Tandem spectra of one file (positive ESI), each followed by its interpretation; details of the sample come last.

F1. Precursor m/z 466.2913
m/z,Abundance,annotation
95.0861,12,C7H11+
110.0710,18,C5H8N3+
125.1001,13,
147.1174,13,C11H15+
156.0766,53,C6H10N3O2+
165.1288,11,
193.1188,15,C7H17N2O4+
211.1376,9,
309.1790,11,
402.2752,24,C23H36N3O3+ loss of CH2O2 + H2O
406.2869,9,
420.2856,84,C23H38N3O4+ loss of CH2O2
421.2747,30,
422.2893,11,
423.3059,10,
447.2405,9,
447.2836,10,
463.2711,9,
464.1951,9,
464.2644,14,
464.2897,18,
466.2920,999,C24H40N3O6+ precursor
Best ion formula, uncertain: C24H40N3O6+. Retention time: 210 s.

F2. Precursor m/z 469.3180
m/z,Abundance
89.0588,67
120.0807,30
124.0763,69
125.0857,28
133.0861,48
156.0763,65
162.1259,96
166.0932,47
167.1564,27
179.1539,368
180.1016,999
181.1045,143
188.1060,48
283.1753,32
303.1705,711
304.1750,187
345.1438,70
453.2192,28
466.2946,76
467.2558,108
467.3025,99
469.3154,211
Ranked ion formulas (unconfirmed): C27H41N4O3+ 0.09. Fragments with one fitting formula: 156.0763 C6H10N3O2+, 124.0763 C7H10NO+. Retention time: 214 s.

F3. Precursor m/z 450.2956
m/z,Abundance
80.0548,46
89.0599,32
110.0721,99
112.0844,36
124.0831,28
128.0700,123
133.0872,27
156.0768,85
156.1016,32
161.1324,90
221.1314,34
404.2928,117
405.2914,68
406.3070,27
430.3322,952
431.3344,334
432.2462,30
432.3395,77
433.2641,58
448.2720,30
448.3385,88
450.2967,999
Fragments with one fitting formula: 161.1324 C12H17+, 156.0768 C6H10N3O2+. Retention time: 214 s.

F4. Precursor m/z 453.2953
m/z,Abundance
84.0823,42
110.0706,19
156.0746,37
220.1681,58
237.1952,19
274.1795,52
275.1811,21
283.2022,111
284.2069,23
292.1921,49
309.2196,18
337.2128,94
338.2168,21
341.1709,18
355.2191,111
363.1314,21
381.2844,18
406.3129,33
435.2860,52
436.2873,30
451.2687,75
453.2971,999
Best ion formula, uncertain: C24H41N2O6+. A better scan would help confirm this. Retention time: 223 s.

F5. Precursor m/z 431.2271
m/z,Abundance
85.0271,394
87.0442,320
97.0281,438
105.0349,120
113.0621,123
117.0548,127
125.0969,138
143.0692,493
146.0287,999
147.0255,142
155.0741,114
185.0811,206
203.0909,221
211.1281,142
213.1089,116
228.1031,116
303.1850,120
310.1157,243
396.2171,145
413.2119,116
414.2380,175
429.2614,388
Fragments with one fitting formula: 125.0969 C8H13O+, 117.0548 C5H9O3+, 87.0442 C4H7O2+. Retention time: 236 s.

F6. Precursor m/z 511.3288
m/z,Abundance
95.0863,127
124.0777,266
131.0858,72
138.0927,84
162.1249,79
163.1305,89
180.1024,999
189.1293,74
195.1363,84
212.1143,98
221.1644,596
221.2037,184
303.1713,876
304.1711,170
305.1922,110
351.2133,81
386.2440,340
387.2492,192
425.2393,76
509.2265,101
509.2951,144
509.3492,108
Fragments with one fitting formula: 131.0858 C10H11+, 95.0863 C7H11+. Retention time: 254 s.

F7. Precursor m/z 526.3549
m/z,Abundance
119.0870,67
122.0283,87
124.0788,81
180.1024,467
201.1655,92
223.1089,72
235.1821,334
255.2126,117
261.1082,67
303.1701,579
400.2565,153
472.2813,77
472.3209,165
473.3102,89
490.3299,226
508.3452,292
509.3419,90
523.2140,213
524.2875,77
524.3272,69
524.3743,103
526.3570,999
Mass differences fit H2O to 508.3452. Retention time: 262 s.

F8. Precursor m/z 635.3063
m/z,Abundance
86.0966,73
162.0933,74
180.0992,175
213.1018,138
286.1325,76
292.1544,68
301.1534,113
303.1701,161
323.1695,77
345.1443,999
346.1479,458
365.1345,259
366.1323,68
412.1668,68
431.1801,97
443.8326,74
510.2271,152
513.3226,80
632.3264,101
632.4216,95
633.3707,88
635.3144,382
Fragments with one fitting formula: 86.0966 C5H12N+. Retention time: 262 s.

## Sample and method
Sample origin: Homo sapiens
Mass spectrometer: maXis
Preparation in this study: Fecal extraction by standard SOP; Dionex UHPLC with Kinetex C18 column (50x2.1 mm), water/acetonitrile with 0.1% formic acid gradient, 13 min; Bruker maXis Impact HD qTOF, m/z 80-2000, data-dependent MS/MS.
Run details: material: feces
Title: Danone fermentation study
